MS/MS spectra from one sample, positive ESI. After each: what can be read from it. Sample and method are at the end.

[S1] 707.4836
strong (>30%): 318.2998 [C18H40NO3+] 60.0449 [C2H6NO+] 355.2629 [C24H35O2+]
medium (5-30%): 309.2570 [C23H33+] 373.2737 [C24H37O3+] 253.1953 [C19H25+] 300.2893 [C18H38NO2+] 282.2789 [C18H36NO+] 299.2001 [C20H27O2+] 159.1171 [C12H15+]
Annotation?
Ion formula probably C39H67N2O9+. Estimated probability 0.56. Retention time: 290 s.
Candidates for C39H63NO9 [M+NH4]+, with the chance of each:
C=C(C)C1CCC2(C(=O)O)CCC3(C)C(CCC4C5(C)CCC(OC(=O)CN(OC)C6OC(C)C(O)C(O)C6O)C(C)(C)C5CCC43C)C12 (35%)
not listed (65%)

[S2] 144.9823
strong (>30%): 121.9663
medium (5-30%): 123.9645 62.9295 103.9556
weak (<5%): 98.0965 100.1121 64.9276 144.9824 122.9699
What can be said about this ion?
Likely inorganic or metal-containing ion. Estimated probability 0.80. Retention time: 292 s.

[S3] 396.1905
strong (>30%): 378.1813 [C22H24N3O3+] 119.0857 [C9H11+]
medium (5-30%): 379.1847 272.1272 [C16H18NO3+] 159.1169 [C12H15+] 319.1676 95.0855 [C7H11+] 145.1012 [C11H13+] 81.0700 [C6H9+] 304.1491
Best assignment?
Ion formula probably C22H26N3O4+. Estimated probability 0.59. Retention time: 292 s.

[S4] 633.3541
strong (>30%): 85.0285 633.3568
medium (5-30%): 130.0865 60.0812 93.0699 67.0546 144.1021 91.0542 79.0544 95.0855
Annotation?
Fragments with one fitting formula: 95.0855 C7H11+, 93.0699 C7H9+, 91.0542 C7H7+, 85.0285 C4H5O2+, 79.0544 C6H7+, 67.0546 C5H7+, 60.0812 C3H10N+. Often a marker: 85.0285 (the acylcarnitine marker); isomers are possible. Retention time: 293 s.

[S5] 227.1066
strong (>30%): 227.1067 [C15H15O2+ precursor] 117.0700 [C9H9+]
medium (5-30%): 149.0598 [C9H9O2+] 91.0542 [C7H7+] 121.0649 [C8H9O+] 167.0856 [C13H11+] 143.0857 [C11H11+] 135.0442 [C8H7O2+] 129.0700 [C10H9+] 123.0442 [C7H7O2+]
What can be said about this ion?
[M+H]+ of C15H14O2; best candidate, uncertain: Pinosylvin methyl ether, COc1cc(O)cc(C=Cc2ccccc2)c1. Likely class: Stilbenes. Estimated probability 0.65. Retention time: 293 s.
Candidates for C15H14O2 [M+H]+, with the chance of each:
Pinosylvin methyl ether, COc1cc(O)cc(C=Cc2ccccc2)c1 (65%)
C=C1C(OC)=CC(=O)C1C=Cc1ccccc1 (4%)
5-methoxy-2-[(E)-2-phenylethenyl]phenol, COc1ccc(C=Cc2ccccc2)c(O)c1 (3%)
not listed (28%)

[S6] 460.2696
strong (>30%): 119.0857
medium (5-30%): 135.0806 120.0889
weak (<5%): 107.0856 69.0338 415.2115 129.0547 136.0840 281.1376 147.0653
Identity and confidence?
Fragments with one fitting formula: 119.0857 C9H11+. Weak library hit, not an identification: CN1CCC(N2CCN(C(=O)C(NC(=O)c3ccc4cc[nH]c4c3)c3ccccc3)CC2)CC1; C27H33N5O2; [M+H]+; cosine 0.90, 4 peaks. Retention time: 294 s.

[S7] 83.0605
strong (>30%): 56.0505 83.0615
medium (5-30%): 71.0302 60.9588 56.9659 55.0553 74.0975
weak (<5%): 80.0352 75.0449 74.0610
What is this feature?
[M+H]+ of C4H6N2; best candidate, uncertain: Fomepizole, Cc1cn[nH]c1. Retention time: 294 s.

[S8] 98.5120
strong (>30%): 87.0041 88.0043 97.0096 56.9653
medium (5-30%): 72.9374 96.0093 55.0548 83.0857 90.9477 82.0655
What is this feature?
No confident match or formula. Retention time: 294 s.

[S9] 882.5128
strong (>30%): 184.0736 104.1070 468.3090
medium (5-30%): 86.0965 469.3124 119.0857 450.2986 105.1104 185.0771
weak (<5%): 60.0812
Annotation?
Fragments with one fitting formula: 119.0857 C9H11+, 104.1070 C5H14NO+, 86.0965 C5H12N+. Often a marker: 104.1070 (choline); isomers are possible. Retention time: 295 s.

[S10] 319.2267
strong (>30%): 81.0700 [C6H9+] 273.2207 [C19H29O+] 165.0911 [C10H13O2+] 121.1013 [C9H13+] 139.1120 [C9H15O+] 107.0856 [C8H11+] 123.1169 [C9H15+] 60.0448 93.0699 [C7H9+] 95.0855 [C7H11+]
Best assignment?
C20H31O3+; most likely C20H30O3 as [M+H]+. No structure assigned. Likely class: Prenol lipids. Estimated probability 0.72. Retention time: 296 s.
Candidates, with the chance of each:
Steviol, C=C1CC23CCC4C(C)(C(=O)O)CCCC4(C)C2CCC1(O)C3 as [M+H]+ (10%)
Isosteviol, CC12CCC3C(CCC4C(C)(C(=O)O)CCCC34C)(CC1=O)C2 as [M+H]+ (8%)
C=C1CCC2C(C)(C(=O)O)CCCC2(C)C1CCC(=CCO)CO as [M+H-H2O]+ (6%)
C=C1CCC2C(C)(C(=O)O)CCCC2(C)C1CCC1=CCOC1 as [M+H]+ (3%)
not listed (73%)

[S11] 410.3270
strong (>30%): 357.2789 [C24H37O2+]
medium (5-30%): 358.2822 135.1171 [C10H15+] 161.1325 [C12H17+] 81.0701 [C6H9+] 149.1326 [C11H17+] 147.1171 [C11H15+] 175.1483 [C13H19+] 95.0855 [C7H11+] 121.1014 [C9H13+]
Annotation?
[M+NH4]+ of C24H40O4; probably Deoxycholic acid, CC(CCC(=O)O)C1CCC2C3CCC4CC(O)CCC4(C)C3CC(O)C12C or a near isomer. Likely class: Steroids and steroid derivatives. Estimated probability 0.84. Retention time: 297 s.
Candidates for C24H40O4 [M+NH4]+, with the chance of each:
Deoxycholic acid, CC(CCC(=O)O)C1CCC2C3CCC4CC(O)CCC4(C)C3CC(O)C12C (41%)
Hyodeoxycholic acid, CC(CCC(=O)O)C1CCC2C3CC(O)C4CC(O)CCC4(C)C3CCC12C (8%)
ChenoDeoxyCholic acid, CC(CCC(=O)O)C1CCC2C3C(O)CC4CC(O)CCC4(C)C3CCC12C (8%)
CC(CCC(=O)O)C1CCC2C3CCC4CC(O)CCC4(C)C3C(O)CC12C (4%)
11beta,12beta-Dihydroxy-5beta-cholan-24-oic Acid, CC(CCC(=O)O)C1CCC2C3CCC4CCCCC4(C)C3C(O)C(O)C12C (4%)
not listed (35%)

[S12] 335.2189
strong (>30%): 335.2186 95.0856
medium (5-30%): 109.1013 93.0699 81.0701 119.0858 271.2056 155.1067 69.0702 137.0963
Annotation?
Fragments with one fitting formula: 119.0858 C9H11+, 109.1013 C8H13+, 95.0856 C7H11+, 93.0699 C7H9+, 81.0701 C6H9+, 69.0702 C5H9+. Formula candidates: C20H31O4+ 0.40; C18H32NaO4+ 0.11. Retention time: 297 s.

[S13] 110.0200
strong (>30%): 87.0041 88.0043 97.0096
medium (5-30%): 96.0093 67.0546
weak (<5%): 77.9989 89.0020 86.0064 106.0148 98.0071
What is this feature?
Probably not a sample metabolite as such: magnesium adduct ion, MgC2H4N3O+. A better scan would help confirm this. Estimated probability 0.89. Retention time: 298 s.

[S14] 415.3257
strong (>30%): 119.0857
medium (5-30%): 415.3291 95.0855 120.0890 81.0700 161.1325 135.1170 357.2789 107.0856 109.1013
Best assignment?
Fragments with one fitting formula: 161.1325 C12H17+, 135.1170 C10H15+, 119.0857 C9H11+, 109.1013 C8H13+, 107.0856 C8H11+, 95.0855 C7H11+, 81.0700 C6H9+. Retention time: 298 s.

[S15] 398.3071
strong (>30%): 357.2787 [C24H37O2+] 339.2682 [C24H35O+] 81.0700 [C6H9+] 358.2819
medium (5-30%): 95.0856 [C7H11+] 135.1171 [C10H15+] 133.0610 109.1013 [C8H13+] 215.1796 [C16H23+] 107.0856 [C8H11+]
Which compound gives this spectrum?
Ion formula probably C26H40NO2+. Estimated probability 0.65. Retention time: 299 s.
Candidates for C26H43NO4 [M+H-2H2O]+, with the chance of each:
CC(=O)NC1CC2CC(O)CCC2(C)C2CCC3(C)C(C(C)CCC(=O)O)CCC3C12 (10%)
CC(=O)NC1CCC2(C)C(C1)CC(O)C1C2CCC2(C)C(C(C)CCC(=O)O)CCC12 (in silico) (7%)
not listed (83%)

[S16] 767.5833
strong (>30%): 357.2788 [C24H37O2+]
medium (5-30%): 358.2821 339.2682 [C24H35O+] 215.1795 [C16H23+] 135.1170 [C10H15+] 195.1383 [C12H19O2+] 81.0690 [C6H9+] 161.1324 [C12H17+] 221.1536 [C14H21O2+] 175.1482 [C13H19+]
Which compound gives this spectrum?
Tentatively CC(CCC(=O)OC1CCC2(C)C(CCC3C2CC(O)C2(C)C(C(C)CCC(=O)O)CCC32)C1)C1CCC2C3CCC4CC(O)CCC4(C)C3CC(O)C12C or a related isomer (C48H78O7, [M+H]+). Likely class: Steroids and steroid derivatives. Estimated probability 0.52. Retention time: 299 s.
Candidates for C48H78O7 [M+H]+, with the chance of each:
CC(CCC(=O)OC1CCC2(C)C(C1)CC(O)C1C2CCC2(C)C(C(C)CCC(=O)O)CCC12)C1CCC2C3C(O)CC4CC(O)CCC4(C)C3CCC12C (12%)
CC(CCC(=O)OC1CCC2(C)C(CCC3C2CC(O)C2(C)C(C(C)CCC(=O)O)CCC32)C1)C1CCC2C3CCC4CC(O)CCC4(C)C3CC(O)C12C (8%)
CC(CCC(=O)O)C1CCC2C3C(O)CC4CC(OC(=O)CCC(C)C5CCC6C7CCC8CC(O)CCC8(C)C7CC(O)C56C)CCC4(C)C3CCC12C (3%)
CC(CCC(=O)OC1CCC2(C)C(C1)CC(O)C1C2CCC2(C)C(C(C)CCC(=O)O)CCC12)C1CCC2C3CC(O)C4CC(O)CCC4(C)C3CCC12C (3%)
CC(CCC(=O)OC1CC2CC(O)CCC2(C)C2CCC3(C)C(C(C)CCC(=O)O)CCC3C12)C1CCC2C3C(O)CC4CC(O)CCC4(C)C3CCC12C (3%)
not listed (71%)

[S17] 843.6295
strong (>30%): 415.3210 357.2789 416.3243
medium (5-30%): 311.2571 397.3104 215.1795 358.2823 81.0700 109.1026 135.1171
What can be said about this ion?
Fragments with one fitting formula: 135.1171 C10H15+, 81.0700 C6H9+. Retention time: 299 s.

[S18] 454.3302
strong (>30%): 104.1070 [C5H14NO+]
medium (5-30%): 184.0736 [C5H15NO4P+] 454.3295 [C22H49NO6P+ precursor] 86.0965 [C5H12N+] 358.2822 105.1103 125.0001 [C2H6O4P+]
weak (<5%): 60.0812 357.2788 61.0401
What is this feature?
Likely the lipid LPC O-14:0 (C22H48NO6P, [M+H]+). Estimated probability 0.79. Retention time: 299 s.

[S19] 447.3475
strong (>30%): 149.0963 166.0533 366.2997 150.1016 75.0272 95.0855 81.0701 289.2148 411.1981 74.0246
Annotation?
Ion formula probably C28H47O4+. A better scan would help confirm this. Some main peaks are unassigned, so the spectrum may be mixed. Retention time: 300 s.

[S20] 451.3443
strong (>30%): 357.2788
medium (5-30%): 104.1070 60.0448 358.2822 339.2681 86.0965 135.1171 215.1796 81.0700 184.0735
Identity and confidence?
Fragments with one fitting formula: 135.1171 C10H15+, 104.1070 C5H14NO+, 86.0965 C5H12N+, 81.0700 C6H9+, 60.0448 C2H6NO+. Often a marker: 104.1070 (choline); isomers are possible. Retention time: 300 s.

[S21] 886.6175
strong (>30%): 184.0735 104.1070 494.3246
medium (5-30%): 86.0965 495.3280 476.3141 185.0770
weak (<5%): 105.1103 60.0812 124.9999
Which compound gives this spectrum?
Fragments with one fitting formula: 104.1070 C5H14NO+, 86.0965 C5H12N+. Often a marker: 104.1070 (choline); isomers are possible. Retention time: 301 s.

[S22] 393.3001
strong (>30%): 357.2787 [C24H37O2+] 358.2820
medium (5-30%): 95.0856 [C7H11+] 81.0700 [C6H9+] 85.0285 [C4H5O2+] 135.1172 [C10H15+] 215.1796 [C16H23+] 121.1028 161.1326 [C12H17+] 271.1245
Best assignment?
C24H41O4+; most likely C24H40O4 as [M+H]+. No structure assigned. Likely class: Steroids and steroid derivatives. Estimated probability 0.92. Retention time: 302 s.
Candidates, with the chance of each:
Hyodeoxycholic acid, CC(CCC(=O)O)C1CCC2C3CC(O)C4CC(O)CCC4(C)C3CCC12C as [M+H]+ (7%)
1beta,3alpha-Dihydroxy-5beta-cholan-24-oic Acid, CC(CCC(=O)O)C1CCC2C3CCC4CC(O)CC(O)C4(C)C3CCC12C as [M+H]+ (6%)
Deoxycholic acid, CC(CCC(=O)O)C1CCC2C3CCC4CC(O)CCC4(C)C3CC(O)C12C as [M+H]+ (6%)
CC(CCC(=O)O)C1CCC(C)C2C(O)CC3CC(O)CCC3(C)C2CC(O)C1 as [M+H-H2O]+ (6%)
CC(CCC(=O)O)C1CCC2C3CCC4CC(O)CCC4(C)C3C(O)CC12C as [M+H]+ (5%)
not listed (70%)

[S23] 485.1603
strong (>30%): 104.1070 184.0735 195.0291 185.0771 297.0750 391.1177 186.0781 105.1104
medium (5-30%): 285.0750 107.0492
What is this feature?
Fragments with one fitting formula: 104.1070 C5H14NO+. Often a marker: 104.1070 (choline); isomers are possible. Retention time: 303 s.

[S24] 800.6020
strong (>30%): 357.2785 [C24H37O2+] 355.2629 [C24H35O2+] 373.2736 [C24H37O3+]
medium (5-30%): 408.3109 [C24H42NO4+] 337.2519 [C24H33O+] 356.2664 374.2771 339.2678 [C24H35O+] 409.3139 358.2817
What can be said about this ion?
Ion formula probably C48H82NO8+. Another ion of the same compound would help confirm this. Estimated probability 0.78. Retention time: 303 s.

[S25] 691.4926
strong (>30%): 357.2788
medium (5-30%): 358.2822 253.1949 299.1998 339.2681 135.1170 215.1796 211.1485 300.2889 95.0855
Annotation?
Fragments with one fitting formula: 135.1170 C10H15+, 95.0855 C7H11+. Retention time: 306 s.

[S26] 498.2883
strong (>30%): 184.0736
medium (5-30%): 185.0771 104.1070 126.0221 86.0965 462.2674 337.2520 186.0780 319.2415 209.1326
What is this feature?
Neutral losses: 2 H2O to 462.2674. Fragments with one fitting formula: 104.1070 C5H14NO+, 86.0965 C5H12N+. Often a marker: 104.1070 (choline); isomers are possible. Retention time: 306 s.

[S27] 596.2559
strong (>30%): 462.2678 126.0222 [C2H8NO3S+] 337.2523 [C24H33O+] 464.2829 [C22H42NO9+] 319.2419 [C24H31+] 463.2710
medium (5-30%): 208.0639 [C7H14NO4S+] 227.1433 [C16H19O+] 209.1328 [C16H17+] 338.2555
Annotation?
Tentatively 3-Sulfocholyltaurine, CC(CCC(=O)NCCS(=O)(=O)O)C1CCC2C3C(O)CC4CC(OS(=O)(=O)O)CCC4(C)C3CC(O)C12C or a related isomer (C26H45NO10S2, [M+H]+). Likely class: Steroids and steroid derivatives. Estimated probability 0.52. Retention time: 307 s.
Candidates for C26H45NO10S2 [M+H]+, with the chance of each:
3-Sulfocholyltaurine, CC(CCC(=O)NCCS(=O)(=O)O)C1CCC2C3C(O)CC4CC(OS(=O)(=O)O)CCC4(C)C3CC(O)C12C (17%)
CC(CCC(=O)NCCS(=O)(=O)O)C1CCC2C3C(OS(=O)(=O)O)CC4CC(O)CCC4(C)C3CC(O)C12C (9%)
CC(CCC(=O)NCCS(=O)(=O)O)C1CCC2C3C(OS(=O)(=O)O)C(O)C4CC(O)CCC4(C)C3CCC12C (5%)
not listed (69%)

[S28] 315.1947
strong (>30%): 187.1120 [C13H15O+] 315.1953 [C20H27O3+ precursor]
medium (5-30%): 188.1153 76.0395 269.1895 [C19H25O+] 199.1120 [C14H15O+] 149.0962 [C10H13O+] 227.1432 [C16H19O+] 95.0855 [C7H11+] 213.1275 [C15H17O+]
Identity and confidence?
Tentatively CC(C)c1ccc2c(c1)C(=O)CC1C(C)(C(=O)O)CCCC21C or a related isomer (C20H26O3, [M+H]+). Likely class: Prenol lipids. A better scan would help confirm this. Estimated probability 0.63. Retention time: 309 s.
Candidates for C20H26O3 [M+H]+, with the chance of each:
CC(C)c1ccc2c(c1)C(=O)CC1C(C)(C(=O)O)CCCC21C (42%)
CC(C)c1ccc2c(c1)C(=O)CC1C(C)(OC=O)CCCC21C (6%)
CC(C)c1ccc2c(c1)C(=O)CC1(C)C(C(=O)O)CCCC21C (4%)
not listed (48%)

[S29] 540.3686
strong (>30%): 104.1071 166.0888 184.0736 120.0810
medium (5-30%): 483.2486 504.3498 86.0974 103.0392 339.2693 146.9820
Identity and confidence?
Neutral losses: 2 H2O to 504.3498. Fragments with one fitting formula: 120.0810 C8H10N+, 104.1071 C5H14NO+, 103.0392 C4H7O3+, 86.0974 C5H12N+. Often a marker: 120.0810 (phenylalanine immonium), 104.1071 (choline); isomers are possible. Retention time: 309 s.

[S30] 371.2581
strong (>30%): 371.2581 [C24H35O3+ precursor] 235.1691 [C15H23O2+]
medium (5-30%): 355.2631 353.2473 [C24H33O2+] 217.1589 [C15H21O+] 135.1170 [C10H15+] 161.0961 [C11H13O+] 149.0963 [C10H13O+] 95.0855 [C7H11+] 121.1013 [C9H13+]
Identity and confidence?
Likely 3-oxochola-4,6-dien-24-oate, CC(CCC(=O)O)C1CCC2C3C=CC4=CC(=O)CCC4(C)C3CCC12C (C24H34O3, [M+H]+). Likely class: Steroids and steroid derivatives. Estimated probability 0.86. Retention time: 315 s.
Candidates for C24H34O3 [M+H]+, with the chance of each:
3-oxochola-4,6-dien-24-oate, CC(CCC(=O)O)C1CCC2C3C=CC4=CC(=O)CCC4(C)C3CCC12C (86%)
C=CCC1CC2=CC(=O)CCC2(C)C2CCC3(C)C(CC(=O)O)CCC3C12 (3%)
not listed (11%)

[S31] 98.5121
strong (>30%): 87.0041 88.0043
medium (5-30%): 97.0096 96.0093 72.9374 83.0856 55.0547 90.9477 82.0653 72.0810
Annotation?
Not annotated. Retention time: 315 s.

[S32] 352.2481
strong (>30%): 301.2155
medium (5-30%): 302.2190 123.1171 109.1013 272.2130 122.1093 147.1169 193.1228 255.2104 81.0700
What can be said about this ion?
Ion formula probably C20H34NO4+. Retention time: 316 s.

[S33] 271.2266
strong (>30%): 113.0962 [C7H13O+] 85.1013 [C6H13+] 95.0855 [C7H11+] 97.1012 [C7H13+] 271.2265 [C16H31O3+ precursor] 69.0702 [C5H9+] 81.0700 [C6H9+] 83.0857 [C6H11+] 217.1951 [C16H25+] 109.1013 [C8H13+]
Identity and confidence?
C16H31O3+; most likely C16H30O3 as [M+H]+. No structure assigned. Estimated probability 0.88. Retention time: 318 s.

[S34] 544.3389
strong (>30%): 104.1070 [C5H14NO+] 184.0736
medium (5-30%): 86.0965 [C5H12N+] 485.2643 [C23H43NaO7P+] 146.9819 [C2H5NaO4P+] 544.3376 [C26H52NNaO7P+ precursor] 486.2675
weak (<5%): 105.1104 125.0000 339.2891
What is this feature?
C26H52NNaO7P+; most likely C26H52NO7P as [M+Na]+. No structure assigned. Likely class: Glycerophospholipids. Estimated probability 0.80. Retention time: 318 s.

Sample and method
Organism or sample type: Mus musculus
Instrument: Q-Exactive
Preparation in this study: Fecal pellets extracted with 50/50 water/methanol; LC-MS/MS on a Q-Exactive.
This injection: setting: On counter; cage: 4; treatment: room air control; time: collection 4; genotype: LDLR knockout; material: feces; latitude and longitude as deposited: 32.84 N, 117.26 W; extract: 50/50 water/methanol; medium: high-fat diet; dose: 8 weeks
Data set: Mouse Fecal Metabolites
Accession: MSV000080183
